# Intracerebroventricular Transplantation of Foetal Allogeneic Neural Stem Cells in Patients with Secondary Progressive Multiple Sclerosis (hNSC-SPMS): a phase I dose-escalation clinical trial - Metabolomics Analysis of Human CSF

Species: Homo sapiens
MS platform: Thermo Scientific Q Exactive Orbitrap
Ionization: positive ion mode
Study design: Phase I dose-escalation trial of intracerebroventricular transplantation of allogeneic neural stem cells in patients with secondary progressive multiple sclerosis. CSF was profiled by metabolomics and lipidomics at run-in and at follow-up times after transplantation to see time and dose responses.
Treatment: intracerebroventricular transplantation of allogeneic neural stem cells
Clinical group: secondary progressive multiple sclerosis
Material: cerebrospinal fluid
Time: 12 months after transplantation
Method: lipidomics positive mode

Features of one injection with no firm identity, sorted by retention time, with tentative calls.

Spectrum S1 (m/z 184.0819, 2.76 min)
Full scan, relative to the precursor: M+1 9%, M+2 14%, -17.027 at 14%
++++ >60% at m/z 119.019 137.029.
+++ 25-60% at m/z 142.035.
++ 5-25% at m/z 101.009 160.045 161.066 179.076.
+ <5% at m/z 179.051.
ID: Probably not a sample metabolite as such: magnesium adduct ion, MgC7H14NO3+.

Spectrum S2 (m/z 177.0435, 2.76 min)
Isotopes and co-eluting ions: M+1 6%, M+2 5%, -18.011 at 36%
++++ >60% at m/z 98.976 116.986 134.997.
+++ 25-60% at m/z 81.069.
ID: Probably not a sample metabolite as such: calcium adduct ion, CaC5H13O4+.

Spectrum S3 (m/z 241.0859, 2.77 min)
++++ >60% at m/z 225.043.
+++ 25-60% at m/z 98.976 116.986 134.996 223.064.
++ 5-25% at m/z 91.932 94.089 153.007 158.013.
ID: Probably not a sample metabolite as such: calcium adduct ion, CaC9H17N2O3+. The spectrum may be mixed.

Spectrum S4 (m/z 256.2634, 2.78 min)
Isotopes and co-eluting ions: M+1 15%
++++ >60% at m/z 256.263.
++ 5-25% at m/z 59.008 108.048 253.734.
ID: Tentative composition C16H34NO+.

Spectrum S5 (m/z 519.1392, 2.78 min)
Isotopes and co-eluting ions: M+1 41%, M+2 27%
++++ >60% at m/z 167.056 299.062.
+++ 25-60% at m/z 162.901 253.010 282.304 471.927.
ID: Likely siloxane background ion. A better scan would help confirm this.

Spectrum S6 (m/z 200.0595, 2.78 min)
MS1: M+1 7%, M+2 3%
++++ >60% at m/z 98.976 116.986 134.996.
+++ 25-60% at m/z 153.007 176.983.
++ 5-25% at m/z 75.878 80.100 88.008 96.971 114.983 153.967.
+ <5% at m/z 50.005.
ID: Probably not a sample metabolite as such: calcium adduct ion, CaC8H13N2Na+.

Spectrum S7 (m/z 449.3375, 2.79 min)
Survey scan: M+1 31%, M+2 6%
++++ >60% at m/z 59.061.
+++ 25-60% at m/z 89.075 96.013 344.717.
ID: Tentative composition C26H45N2O4+. A better scan would help confirm this.
Peak formulas, by exact mass: 59.061: C2H7N2+

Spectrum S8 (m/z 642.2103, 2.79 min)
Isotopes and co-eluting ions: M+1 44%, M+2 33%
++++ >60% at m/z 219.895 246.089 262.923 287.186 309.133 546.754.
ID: Likely siloxane background ion. A better scan would help confirm this.

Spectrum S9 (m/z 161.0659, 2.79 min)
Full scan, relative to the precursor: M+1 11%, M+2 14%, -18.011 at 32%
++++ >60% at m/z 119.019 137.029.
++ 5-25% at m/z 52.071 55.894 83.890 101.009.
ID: Probably not a sample metabolite as such: magnesium adduct ion, MgC5H13O4+.

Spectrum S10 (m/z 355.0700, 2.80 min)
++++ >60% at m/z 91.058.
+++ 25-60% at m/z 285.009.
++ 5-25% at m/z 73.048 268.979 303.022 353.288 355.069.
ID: Likely siloxane background ion.

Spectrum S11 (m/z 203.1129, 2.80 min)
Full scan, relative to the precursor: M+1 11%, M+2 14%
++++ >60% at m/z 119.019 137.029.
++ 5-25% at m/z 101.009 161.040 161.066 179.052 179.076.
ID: Probably not a sample metabolite as such: magnesium adduct ion, MgC8H19O4+.

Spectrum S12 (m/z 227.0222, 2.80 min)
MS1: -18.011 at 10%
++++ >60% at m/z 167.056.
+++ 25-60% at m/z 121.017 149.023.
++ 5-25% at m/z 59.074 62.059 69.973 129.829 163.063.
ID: Likely siloxane background ion.

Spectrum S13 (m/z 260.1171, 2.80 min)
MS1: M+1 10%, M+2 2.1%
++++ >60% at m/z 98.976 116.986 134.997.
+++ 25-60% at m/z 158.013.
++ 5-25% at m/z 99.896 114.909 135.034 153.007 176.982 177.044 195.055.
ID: Probably not a sample metabolite as such: calcium adduct ion, CaC10H22NO4+.

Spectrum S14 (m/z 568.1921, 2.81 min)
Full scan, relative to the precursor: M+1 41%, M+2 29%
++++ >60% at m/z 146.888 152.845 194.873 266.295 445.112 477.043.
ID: Likely siloxane background ion. A better scan would help confirm this.

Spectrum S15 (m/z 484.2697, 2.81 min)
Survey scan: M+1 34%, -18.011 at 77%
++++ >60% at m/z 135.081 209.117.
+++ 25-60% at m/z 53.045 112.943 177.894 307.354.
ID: C28H38NO6+; most likely C28H34O6 as [M+NH4]+. No structure assigned. Class: Benzene and substituted derivatives. A better scan would help confirm this.
Ranked candidates for C28H34O6 [M+NH4]+: CC(C)(c1ccc(OCC(O)CO)cc1)c1ccc(OCC(O)COCc2ccccc2)cc1 (in silico): 0.20 | something else: 0.80
Peak formulas, by exact mass: 135.081: C9H11O+ | 209.117: C12H17O3+

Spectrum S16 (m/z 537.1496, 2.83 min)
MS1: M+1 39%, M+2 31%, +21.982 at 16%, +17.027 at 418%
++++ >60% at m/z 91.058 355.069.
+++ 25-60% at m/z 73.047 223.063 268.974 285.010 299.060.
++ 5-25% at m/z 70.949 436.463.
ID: Likely siloxane background ion.

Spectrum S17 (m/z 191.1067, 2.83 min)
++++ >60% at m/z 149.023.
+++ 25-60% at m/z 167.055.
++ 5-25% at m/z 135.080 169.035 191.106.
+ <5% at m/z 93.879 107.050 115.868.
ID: The ion is C12H15O2+. This ion alone may not settle the call. Some main peaks are unassigned, so the spectrum may be mixed. The spectrum may be mixed.

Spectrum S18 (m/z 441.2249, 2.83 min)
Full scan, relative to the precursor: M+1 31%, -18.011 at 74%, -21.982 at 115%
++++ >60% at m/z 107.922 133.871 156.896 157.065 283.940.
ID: Tentative composition C24H34NaO6+. This ion alone may not settle the call. Some main peaks are unassigned, so the spectrum may be mixed.

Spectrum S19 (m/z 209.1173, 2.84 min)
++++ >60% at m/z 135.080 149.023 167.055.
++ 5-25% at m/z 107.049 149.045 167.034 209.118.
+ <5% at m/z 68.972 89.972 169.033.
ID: The ion is C12H17O3+. Possibly formed in the source. Some main peaks are unassigned, so the spectrum may be mixed. The spectrum may be mixed.

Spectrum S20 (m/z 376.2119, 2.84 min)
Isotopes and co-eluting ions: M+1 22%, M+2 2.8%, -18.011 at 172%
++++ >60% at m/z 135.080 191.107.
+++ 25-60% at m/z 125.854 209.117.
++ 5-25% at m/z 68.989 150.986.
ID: [M+NH4]+ of C21H26O5, probably Bisphenol A (2,3-dihydroxypropyl) glycidyl ether, CC(C)(c1ccc(OCC(O)CO)cc1)c1ccc(OCC2CO2)cc1. Class: Benzene and substituted derivatives.
Ranked candidates for C21H26O5 [M+NH4]+: Bisphenol A (2,3-dihydroxypropyl) glycidyl ether, CC(C)(c1ccc(OCC(O)CO)cc1)c1ccc(OCC2CO2)cc1: 0.85 | something else: 0.15
Peak formulas, by exact mass: 135.080: C9H11O+ | 191.107: C12H15O2+ | 209.117: C12H17O3+

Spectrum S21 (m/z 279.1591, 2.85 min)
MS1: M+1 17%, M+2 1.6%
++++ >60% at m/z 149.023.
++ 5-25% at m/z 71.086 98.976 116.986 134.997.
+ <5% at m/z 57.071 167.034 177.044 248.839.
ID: Tentatively MEHP, CCCCC(CC)COC(=O)c1ccccc1C(=O)O (C16H22O4, [M+H]+). Class: Benzene and substituted derivatives.
Ranked candidates for C16H22O4 [M+H]+: MEHP, CCCCC(CC)COC(=O)c1ccccc1C(=O)O: 0.55 | Dibutyl phthalate, CCCCOC(=O)c1ccccc1C(=O)OCCCC: 0.08 | Octyl hydrogen phthalate, CCCCCCCCOC(=O)c1ccccc1C(=O)O: 0.06 | Diisobutyl phthalate, CC(C)COC(=O)c1ccccc1C(=O)OCC(C)C: 0.04 | something else: 0.27
Peak formulas, by exact mass: 71.086: C5H11+ | 149.023: C8H5O3+

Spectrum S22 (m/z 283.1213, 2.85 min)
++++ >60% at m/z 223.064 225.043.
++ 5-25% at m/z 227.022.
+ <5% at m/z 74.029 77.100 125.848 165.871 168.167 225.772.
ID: Likely siloxane background ion.
